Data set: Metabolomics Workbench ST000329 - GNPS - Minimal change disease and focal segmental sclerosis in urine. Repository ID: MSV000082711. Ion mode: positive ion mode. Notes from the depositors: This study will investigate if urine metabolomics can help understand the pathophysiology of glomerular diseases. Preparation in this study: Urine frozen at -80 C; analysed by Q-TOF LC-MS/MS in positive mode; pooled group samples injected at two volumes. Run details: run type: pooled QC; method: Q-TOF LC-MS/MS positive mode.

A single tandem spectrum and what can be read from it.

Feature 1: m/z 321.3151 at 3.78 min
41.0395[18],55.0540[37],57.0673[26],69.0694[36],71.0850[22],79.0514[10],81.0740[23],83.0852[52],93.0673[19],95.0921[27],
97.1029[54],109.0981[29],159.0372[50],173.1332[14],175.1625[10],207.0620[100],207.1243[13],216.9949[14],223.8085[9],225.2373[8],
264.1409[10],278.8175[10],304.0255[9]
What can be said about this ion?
Tentative composition C22H41O+. Another ion of the same compound would help confirm this. Some main peaks are unassigned, so the spectrum may be mixed.
